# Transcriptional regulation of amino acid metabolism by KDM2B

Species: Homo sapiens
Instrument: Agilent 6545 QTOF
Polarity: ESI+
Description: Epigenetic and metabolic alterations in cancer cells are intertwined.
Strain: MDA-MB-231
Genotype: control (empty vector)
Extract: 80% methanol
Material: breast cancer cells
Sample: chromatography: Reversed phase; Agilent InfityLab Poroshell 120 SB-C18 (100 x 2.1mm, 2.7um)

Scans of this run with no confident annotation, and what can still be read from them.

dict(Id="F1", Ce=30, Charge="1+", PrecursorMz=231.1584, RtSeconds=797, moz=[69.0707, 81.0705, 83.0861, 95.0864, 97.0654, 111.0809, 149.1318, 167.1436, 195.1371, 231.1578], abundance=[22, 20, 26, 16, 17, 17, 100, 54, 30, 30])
Ion formula C12H23O4+; adduct and structure open. Class: Fatty Acyls. Confidence 1.00.
Annotated peaks: 231.1578 C12H23O4+ precursor; 167.1436 C11H19O+ (CH2O2 + H2O lost); 111.0809 C7H11O+; 97.0654 C6H9O+; 95.0864 C7H11+; 83.0861 C6H11+; 81.0705 C6H9+; 69.0707 C5H9+

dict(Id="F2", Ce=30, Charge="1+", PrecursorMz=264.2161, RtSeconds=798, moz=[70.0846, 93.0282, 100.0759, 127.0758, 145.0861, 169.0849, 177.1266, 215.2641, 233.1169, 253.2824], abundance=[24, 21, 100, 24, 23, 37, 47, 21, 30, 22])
C13H30NO4+; most likely C13H29NO4 as [M+H]+. No structure assigned. Some main peaks are unassigned, so the spectrum may be mixed.

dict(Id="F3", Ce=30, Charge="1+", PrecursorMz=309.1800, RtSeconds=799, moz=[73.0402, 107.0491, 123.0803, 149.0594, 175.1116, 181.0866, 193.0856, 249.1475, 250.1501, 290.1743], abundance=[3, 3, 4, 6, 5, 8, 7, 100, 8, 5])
Ion formula probably C16H25N2O4+. This ion alone may not settle the call.

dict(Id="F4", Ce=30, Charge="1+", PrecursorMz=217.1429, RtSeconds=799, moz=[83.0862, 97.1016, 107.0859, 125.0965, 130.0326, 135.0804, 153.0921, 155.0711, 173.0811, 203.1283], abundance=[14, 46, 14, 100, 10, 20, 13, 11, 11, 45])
Tentatively Dimethyl azelate, COC(=O)CCCCCCCC(=O)OC or a related isomer (C11H20O4, [M+H]+). Class: Fatty Acyls. Confidence 0.52.
Possible structures for C11H20O4 [M+H]+ (probability): Dimethyl azelate, COC(=O)CCCCCCCC(=O)OC: 0.40; 10-Methoxy-10-oxodecanoic acid, COC(=O)CCCCCCCCC(=O)O: 0.04; none of these: 0.56
Annotated peaks: 203.1283 C10H19O4+ (CH2 lost); 173.0811 C8H13O4+ (C3H8 lost); 155.0711 C8H11O3+ (C3H10O lost); 153.0921 C9H13O2+ (C2H8O2 lost); 135.0804 C9H11O+ (C2H10O3 lost); 125.0965 C8H13O+ (C3H8O3 lost); 107.0859 C8H11+; 97.1016 C7H13+; 83.0862 C6H11+

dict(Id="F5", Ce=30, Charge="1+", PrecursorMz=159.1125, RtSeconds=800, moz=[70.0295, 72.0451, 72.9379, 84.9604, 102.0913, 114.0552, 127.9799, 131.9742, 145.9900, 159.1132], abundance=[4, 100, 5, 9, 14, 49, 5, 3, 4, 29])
Tentatively N,N-dimethylmorpholine-4-carboxamide, CN(C)C(=O)N1CCOCC1 (C7H14N2O2, [M+H]+). Confidence 0.55.
Possible structures for C7H14N2O2 [M+H]+ (probability): N,N-dimethylmorpholine-4-carboxamide, CN(C)C(=O)N1CCOCC1: 0.55; none of these: 0.45
Annotated peaks: 159.1132 C7H15N2O2+ precursor; 114.0552 C5H8NO2+ (C2H7N lost); 102.0913 C5H12NO+ (C2H3NO lost); 72.0451 C3H6NO+ (C4H9NO lost)

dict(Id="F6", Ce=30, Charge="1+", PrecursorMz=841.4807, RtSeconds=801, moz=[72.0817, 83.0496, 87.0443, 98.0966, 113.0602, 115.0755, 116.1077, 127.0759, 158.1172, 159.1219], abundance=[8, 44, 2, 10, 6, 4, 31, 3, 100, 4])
By mass alone: 116.1077 C6H14NO+, 113.0602 C6H9O2+, 98.0966 C6H12N+, 83.0496 C5H7O+. No formula scored well. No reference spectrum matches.

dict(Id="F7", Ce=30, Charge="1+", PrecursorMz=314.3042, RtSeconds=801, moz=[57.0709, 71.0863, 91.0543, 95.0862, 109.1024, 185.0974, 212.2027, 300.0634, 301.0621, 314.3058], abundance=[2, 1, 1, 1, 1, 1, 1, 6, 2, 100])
Ion formula probably C19H40NO2+. A better scan would help confirm this.

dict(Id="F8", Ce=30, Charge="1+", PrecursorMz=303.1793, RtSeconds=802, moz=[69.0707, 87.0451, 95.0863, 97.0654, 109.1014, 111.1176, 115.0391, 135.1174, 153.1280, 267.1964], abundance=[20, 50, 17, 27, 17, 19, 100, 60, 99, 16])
C15H27O6+; most likely C15H26O6 as [M+H]+. No structure assigned. Confidence 0.77.
Annotated peaks: 153.1280 C10H17O+; 135.1174 C10H15+; 115.0391 C5H7O3+; 111.1176 C8H15+; 109.1014 C8H13+; 97.0654 C6H9O+; 95.0863 C7H11+; 87.0451 C4H7O2+; 69.0707 C5H9+

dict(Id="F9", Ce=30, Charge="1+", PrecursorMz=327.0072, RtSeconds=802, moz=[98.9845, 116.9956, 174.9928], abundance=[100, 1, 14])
Ion formula probably C9H19Cl3O4P+. Confidence 0.80.
Possible structures for C9H18Cl3O4P [M+H]+ (probability): Tris(2-chloropropyl) phosphate, CC(Cl)COP(=O)(OCC(C)Cl)OCC(C)Cl: 0.19; Tris(1-chloro-2-propyl)phosphate, CC(CCl)OP(=O)(OC(C)CCl)OC(C)CCl: 0.17; bis(1-chloropropan-2-yl) 2-chloropropyl phosphate, CC(Cl)COP(=O)(OC(C)CCl)OC(C)CCl: 0.06; 1-chloropropan-2-yl bis(2-chloropropyl) phosphate, CC(Cl)COP(=O)(OCC(C)Cl)OC(C)CCl: 0.04; Tris(3-chloropropyl) phosphate, O=P(OCCCCl)(OCCCCl)OCCCCl: 0.04; none of these: 0.50

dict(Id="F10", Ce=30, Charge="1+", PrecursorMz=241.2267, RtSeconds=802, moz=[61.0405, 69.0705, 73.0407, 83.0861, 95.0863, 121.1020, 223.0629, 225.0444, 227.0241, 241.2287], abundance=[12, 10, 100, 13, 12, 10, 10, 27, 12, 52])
Ion formula probably C14H29N2O+. Confidence 0.76.
Annotated peaks: 241.2287 C14H29N2O+ precursor; 121.1020 C9H13+; 95.0863 C7H11+; 83.0861 C6H11+; 73.0407 C2H5N2O+; 69.0705 C5H9+

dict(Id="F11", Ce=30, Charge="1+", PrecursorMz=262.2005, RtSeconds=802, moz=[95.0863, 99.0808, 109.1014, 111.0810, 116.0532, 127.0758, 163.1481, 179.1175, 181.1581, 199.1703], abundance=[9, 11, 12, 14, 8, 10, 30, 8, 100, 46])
C13H28NO4+; most likely C13H24O4 as [M+NH4]+. No structure assigned. Confidence 0.85.
Annotated peaks: 199.1703 C12H23O2+ (CH5NO2 lost); 163.1481 C12H19+ (CH9NO4 lost); 127.0758 C7H11O2+; 111.0810 C7H11O+; 109.1014 C8H13+; 99.0808 C6H11O+; 95.0863 C7H11+

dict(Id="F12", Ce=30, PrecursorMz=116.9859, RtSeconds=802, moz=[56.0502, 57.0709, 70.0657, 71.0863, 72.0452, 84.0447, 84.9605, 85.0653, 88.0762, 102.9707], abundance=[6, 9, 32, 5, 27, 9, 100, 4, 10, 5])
Losses from the precursor: CH4O to 84.9605. No formula scored well. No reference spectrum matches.

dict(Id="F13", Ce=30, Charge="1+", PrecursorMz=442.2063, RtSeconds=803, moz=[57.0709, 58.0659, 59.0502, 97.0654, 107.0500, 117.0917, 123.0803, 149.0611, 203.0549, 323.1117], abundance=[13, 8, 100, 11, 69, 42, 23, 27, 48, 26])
By mass alone: 117.0917 C6H13O2+, 107.0500 C7H7O+, 97.0654 C6H9O+, 58.0659 C3H8N+. No formula scored well. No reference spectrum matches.

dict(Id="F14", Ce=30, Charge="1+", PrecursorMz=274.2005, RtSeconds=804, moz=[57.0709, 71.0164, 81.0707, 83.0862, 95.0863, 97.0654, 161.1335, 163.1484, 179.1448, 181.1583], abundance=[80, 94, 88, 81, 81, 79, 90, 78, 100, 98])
Ion formula C14H28NO4+; adduct and structure open. Confidence 0.97.
Annotated peaks: 163.1484 C12H19+; 161.1335 C12H17+; 97.0654 C6H9O+; 95.0863 C7H11+; 83.0862 C6H11+; 81.0707 C6H9+; 57.0709 C4H9+

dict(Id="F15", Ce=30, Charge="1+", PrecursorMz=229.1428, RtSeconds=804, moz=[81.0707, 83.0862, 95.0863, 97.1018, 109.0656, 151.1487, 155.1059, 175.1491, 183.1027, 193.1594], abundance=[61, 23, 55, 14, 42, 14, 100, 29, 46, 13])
C12H21O4+; most likely C12H20O4 as [M+H]+. No structure assigned. Confidence 0.99.
Annotated peaks: 183.1027 C10H15O3+ (C2H6O lost); 151.1487 C11H19+ (CH2O4 lost); 109.0656 C7H9O+; 97.1018 C7H13+; 95.0863 C7H11+; 83.0862 C6H11+; 81.0707 C6H9+
